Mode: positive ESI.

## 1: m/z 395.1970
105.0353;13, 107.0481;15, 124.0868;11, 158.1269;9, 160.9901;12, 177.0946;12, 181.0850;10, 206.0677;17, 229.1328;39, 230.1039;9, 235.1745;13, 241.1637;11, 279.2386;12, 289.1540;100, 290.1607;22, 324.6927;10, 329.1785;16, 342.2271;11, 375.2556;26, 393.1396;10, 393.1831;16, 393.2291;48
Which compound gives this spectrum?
Ion C23H27N2O4+, likely [M+H]+ of C23H26N2O4; structure open. Elutes at 4.3 min.

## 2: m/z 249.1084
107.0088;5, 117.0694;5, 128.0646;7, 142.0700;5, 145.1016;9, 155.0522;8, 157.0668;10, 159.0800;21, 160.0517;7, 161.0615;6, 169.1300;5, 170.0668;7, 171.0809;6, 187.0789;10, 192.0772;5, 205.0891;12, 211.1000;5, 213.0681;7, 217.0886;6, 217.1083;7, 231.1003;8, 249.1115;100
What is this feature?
No confident formula. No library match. Elutes at 2.7 min.

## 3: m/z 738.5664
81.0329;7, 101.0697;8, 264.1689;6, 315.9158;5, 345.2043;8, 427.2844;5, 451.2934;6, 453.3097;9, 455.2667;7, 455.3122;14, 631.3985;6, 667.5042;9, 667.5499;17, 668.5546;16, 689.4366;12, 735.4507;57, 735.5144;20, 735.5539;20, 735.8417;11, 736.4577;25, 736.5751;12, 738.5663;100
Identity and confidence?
Tentative composition C44H77NNaO6+. Another ion of the same compound would help confirm this. Elutes at 10.2 min.

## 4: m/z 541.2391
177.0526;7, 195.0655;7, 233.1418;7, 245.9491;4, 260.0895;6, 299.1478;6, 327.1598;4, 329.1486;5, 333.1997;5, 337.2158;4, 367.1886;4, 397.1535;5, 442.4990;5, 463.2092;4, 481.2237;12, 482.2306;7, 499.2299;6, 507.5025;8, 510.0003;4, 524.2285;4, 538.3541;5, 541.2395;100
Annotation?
Composition C28H38NaO9+; not identified further. This scan alone may not settle the call. Elutes at 4.1 min.

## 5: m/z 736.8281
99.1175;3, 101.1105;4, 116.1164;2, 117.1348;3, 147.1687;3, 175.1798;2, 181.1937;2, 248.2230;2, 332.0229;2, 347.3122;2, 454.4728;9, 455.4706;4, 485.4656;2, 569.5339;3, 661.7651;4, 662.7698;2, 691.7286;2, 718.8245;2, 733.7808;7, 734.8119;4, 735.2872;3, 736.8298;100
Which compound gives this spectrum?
Small ions: 99.1175 C7H15+. No confident formula. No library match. Elutes at 9.6 min.

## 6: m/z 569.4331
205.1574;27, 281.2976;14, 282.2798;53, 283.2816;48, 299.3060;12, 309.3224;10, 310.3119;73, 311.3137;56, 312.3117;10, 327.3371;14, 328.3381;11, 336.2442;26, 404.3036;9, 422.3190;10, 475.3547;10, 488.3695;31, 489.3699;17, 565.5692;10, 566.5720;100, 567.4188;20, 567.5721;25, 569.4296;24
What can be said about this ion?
No confident formula. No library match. Elutes at 9.1 min.

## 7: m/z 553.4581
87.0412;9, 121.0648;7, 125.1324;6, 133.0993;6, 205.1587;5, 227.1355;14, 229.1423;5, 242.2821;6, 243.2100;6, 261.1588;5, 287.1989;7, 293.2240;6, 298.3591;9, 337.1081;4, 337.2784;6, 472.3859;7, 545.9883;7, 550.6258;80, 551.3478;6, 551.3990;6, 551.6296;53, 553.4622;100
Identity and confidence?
Small ions: 125.1324 C9H17+, 121.0648 C8H9O+. No confident formula. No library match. Elutes at 10.6 min.

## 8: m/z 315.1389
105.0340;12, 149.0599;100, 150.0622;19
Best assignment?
Formula candidates: C17H24NaO2S+ 0.08. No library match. Elutes at 12.6 min.

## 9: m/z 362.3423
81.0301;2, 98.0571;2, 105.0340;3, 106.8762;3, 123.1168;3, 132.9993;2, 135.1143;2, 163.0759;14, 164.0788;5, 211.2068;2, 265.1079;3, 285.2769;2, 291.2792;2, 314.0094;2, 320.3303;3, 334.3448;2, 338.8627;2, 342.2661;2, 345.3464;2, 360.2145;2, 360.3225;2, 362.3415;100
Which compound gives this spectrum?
Neutral losses: C2H2O to 320.3303. Small ions: 123.1168 C9H15+. No confident formula. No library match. Elutes at 8.8 min.

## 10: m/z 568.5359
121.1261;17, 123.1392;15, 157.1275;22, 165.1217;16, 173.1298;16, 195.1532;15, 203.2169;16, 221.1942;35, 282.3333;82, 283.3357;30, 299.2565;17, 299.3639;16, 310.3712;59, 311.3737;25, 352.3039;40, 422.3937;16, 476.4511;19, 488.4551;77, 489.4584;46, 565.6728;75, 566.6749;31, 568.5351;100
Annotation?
No confident formula. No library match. Elutes at 9.5 min.

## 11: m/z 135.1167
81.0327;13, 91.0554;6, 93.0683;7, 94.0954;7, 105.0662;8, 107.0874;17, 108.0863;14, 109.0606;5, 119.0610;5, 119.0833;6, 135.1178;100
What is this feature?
Composition C10H15+; not identified further. Elutes at 4.6 min.

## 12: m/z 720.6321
87.0447;36 "C4H7O2+", 99.0804;10 "C6H11O+", 101.0961;9 "C6H13O+", 117.0916;17 "C6H13O2+", 157.1173;7, 175.1348;13 "C12H17N+•", 200.1217;10, 203.1300;9, 211.0972;6 "C11H15O4+", 233.1778;12 "C15H23NO+•", 283.2640;100 "C18H35O2+", 284.2680;27, 438.2828;10, 438.7973;13, 496.3291;10, 661.9719;8, 679.4556;6, 716.4933;7, 717.4932;9, 718.6023;17, 720.6328;55 "precursor"
Annotation?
[M+NH4]+ of C41H82O8; a weak lead is CCCCCCCCCCCCCCCC(=O)OCCOCCOCCOCCOCCOCCOCCCCCCCCCCCCC or something close to it. (p = 0.51). Elutes at 10.7 min.
Structure candidates for C41H82O8 [M+NH4]+, most likely first: CCCCCCCCCCCCCCCC(=O)OCCOCCOCCOCCOCCOCCOCCCCCCCCCCCCC: 0.51 | something else: 0.49

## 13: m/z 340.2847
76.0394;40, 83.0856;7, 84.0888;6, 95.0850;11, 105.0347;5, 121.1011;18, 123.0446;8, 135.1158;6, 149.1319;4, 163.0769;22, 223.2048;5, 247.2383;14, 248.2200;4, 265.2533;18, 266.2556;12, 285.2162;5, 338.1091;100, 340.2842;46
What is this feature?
Composition C20H38NO3+; not identified further. Elutes at 6.9 min.

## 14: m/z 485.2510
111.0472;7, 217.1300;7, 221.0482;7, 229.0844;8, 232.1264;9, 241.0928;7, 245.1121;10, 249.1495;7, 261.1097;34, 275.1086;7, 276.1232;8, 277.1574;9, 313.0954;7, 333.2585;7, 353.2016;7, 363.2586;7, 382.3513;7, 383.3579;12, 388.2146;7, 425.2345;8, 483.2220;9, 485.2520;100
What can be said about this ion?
Tentative composition C26H38NaO7+. Another ion of the same compound would help confirm this. Elutes at 3.9 min.

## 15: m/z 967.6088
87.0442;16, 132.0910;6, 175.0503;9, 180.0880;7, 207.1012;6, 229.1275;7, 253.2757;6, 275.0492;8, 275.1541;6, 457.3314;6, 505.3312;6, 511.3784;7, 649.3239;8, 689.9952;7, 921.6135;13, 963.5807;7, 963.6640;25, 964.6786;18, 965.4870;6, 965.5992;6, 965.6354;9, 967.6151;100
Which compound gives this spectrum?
Small ions: 87.0442 C4H7O2+. No confident formula. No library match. Elutes at 7.3 min.

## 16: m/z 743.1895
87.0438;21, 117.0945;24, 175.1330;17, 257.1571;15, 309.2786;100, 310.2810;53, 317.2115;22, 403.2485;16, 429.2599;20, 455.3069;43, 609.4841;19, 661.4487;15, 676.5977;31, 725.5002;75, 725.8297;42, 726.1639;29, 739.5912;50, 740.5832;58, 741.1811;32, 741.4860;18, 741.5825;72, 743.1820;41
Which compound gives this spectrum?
Neutral losses: NH3 to 726.1639. Small ions: 87.0438 C4H7O2+. No confident formula. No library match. Elutes at 10.9 min.

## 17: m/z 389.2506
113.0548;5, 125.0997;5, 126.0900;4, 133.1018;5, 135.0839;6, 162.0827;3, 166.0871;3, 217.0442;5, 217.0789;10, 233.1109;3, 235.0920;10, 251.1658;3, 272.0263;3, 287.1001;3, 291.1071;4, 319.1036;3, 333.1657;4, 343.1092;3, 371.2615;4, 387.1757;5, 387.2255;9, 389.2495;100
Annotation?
Small ions: 133.1018 C10H13+. No confident formula. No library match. Elutes at 3.6 min.

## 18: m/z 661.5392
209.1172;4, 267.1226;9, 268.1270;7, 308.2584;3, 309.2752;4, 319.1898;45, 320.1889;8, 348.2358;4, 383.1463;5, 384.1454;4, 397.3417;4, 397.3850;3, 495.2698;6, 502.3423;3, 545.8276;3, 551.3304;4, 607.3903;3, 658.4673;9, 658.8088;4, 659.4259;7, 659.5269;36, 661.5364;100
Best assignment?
Tentative composition C41H73O6+. Elutes at 10.4 min.

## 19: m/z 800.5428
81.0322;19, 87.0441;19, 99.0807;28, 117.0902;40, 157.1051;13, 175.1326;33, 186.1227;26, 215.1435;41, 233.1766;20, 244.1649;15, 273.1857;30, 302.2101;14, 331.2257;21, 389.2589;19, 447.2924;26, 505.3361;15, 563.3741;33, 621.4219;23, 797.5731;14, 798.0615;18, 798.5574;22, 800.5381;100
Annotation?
Tentative composition C43H79NO10P+. This scan alone may not settle the call. Elutes at 8.8 min.

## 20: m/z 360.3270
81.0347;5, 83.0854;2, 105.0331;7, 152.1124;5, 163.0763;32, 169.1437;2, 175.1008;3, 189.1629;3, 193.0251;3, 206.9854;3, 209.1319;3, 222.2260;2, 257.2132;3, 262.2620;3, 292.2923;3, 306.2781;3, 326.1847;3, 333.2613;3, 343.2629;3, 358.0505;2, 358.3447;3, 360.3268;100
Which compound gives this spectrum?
Small ions: 83.0854 C6H11+. No confident formula. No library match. Elutes at 8.3 min.

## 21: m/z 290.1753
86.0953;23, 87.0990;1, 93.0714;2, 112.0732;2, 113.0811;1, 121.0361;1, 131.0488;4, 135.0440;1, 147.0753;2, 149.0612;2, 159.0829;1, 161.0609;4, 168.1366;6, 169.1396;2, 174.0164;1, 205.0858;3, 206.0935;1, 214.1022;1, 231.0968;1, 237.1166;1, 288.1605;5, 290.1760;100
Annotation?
Composition C17H24NO3+; not identified further. Elutes at 4.9 min.

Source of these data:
Organism or sample type: Homo sapiens
Instrument: maXis
Preparation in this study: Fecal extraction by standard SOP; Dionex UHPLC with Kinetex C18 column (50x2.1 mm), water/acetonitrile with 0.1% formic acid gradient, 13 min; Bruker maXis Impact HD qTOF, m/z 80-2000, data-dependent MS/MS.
Material: feces
Title: Danone fermentation study
Tags: fecal, fermentation, fermented foods
Accession: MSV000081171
